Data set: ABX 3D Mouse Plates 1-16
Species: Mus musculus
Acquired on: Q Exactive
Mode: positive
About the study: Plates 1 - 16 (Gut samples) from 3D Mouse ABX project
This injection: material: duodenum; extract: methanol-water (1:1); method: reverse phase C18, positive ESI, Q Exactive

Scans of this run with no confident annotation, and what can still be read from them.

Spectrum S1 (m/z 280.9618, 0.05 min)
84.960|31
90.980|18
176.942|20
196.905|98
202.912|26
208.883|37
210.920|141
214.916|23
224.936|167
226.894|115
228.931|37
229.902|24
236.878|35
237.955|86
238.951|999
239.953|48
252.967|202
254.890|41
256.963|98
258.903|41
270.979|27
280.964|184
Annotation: Reads as inorganic or metal-containing ion.

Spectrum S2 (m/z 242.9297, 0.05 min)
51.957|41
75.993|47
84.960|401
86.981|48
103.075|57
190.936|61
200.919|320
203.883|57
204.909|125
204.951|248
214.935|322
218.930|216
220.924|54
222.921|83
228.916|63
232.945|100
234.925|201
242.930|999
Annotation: Reads as inorganic or metal-containing ion.

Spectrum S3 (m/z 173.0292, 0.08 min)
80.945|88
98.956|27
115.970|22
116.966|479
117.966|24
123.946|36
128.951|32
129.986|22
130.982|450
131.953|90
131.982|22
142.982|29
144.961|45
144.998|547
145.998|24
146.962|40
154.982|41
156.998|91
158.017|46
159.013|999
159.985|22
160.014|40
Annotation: Likely magnesium adduct ion: MgC4H6N4ONa+.

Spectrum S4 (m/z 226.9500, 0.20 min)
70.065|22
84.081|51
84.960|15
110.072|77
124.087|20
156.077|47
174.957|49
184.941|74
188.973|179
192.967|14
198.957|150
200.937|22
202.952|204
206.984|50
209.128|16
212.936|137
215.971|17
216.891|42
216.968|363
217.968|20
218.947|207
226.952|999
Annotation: Reads as inorganic or metal-containing ion.

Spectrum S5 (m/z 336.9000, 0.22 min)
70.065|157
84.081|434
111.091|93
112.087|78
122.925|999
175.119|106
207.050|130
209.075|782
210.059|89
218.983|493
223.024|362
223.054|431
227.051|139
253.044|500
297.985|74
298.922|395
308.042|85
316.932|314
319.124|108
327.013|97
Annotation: By mass alone: 112.087 C5H10N3+, 111.091 C6H11N2+, 84.081 C5H10N+, 70.065 C4H8N+.

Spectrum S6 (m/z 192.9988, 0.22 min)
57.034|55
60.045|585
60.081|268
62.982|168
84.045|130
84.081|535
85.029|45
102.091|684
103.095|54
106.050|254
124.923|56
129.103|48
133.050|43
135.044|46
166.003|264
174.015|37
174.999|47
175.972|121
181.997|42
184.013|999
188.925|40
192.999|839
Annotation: Neutral losses: NH3 to 175.972.

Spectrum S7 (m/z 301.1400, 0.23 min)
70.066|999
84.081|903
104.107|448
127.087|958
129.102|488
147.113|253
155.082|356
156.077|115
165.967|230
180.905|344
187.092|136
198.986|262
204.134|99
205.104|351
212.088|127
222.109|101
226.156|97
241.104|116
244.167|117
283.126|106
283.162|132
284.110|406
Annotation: Neutral losses: C6H10O4 to 155.082. Candidate ion formulas, none certain: C13H21N2O6+ (49% of fragment height); C14H25N2OS2+ (39% of fragment height). If right, neutral C13H20N2O6, [M+H]+. If C13H21N2O6+: main product ions: 155.082 C7H11N2O2+, 147.113 C6H15N2O2+, 129.102 C6H13N2O+, 127.087 C6H11N2O+, 104.107 C5H14NO+, 84.081 C5H10N+, 70.066 C4H8N+.

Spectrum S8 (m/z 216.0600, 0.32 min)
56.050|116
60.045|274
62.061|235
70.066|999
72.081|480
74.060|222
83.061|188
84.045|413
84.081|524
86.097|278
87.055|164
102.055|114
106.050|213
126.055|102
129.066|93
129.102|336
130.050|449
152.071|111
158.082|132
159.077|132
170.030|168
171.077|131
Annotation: By mass alone: 130.050 C5H8NO3+, 129.066 C5H9N2O2+, 106.050 C3H8NO3+, 102.055 C4H8NO2+, 87.055 C3H7N2O+, 84.045 C4H6NO+, 83.061 C4H7N2+, 74.060 C3H8NO+, 62.061 C2H8NO+, 60.045 C2H6NO+.
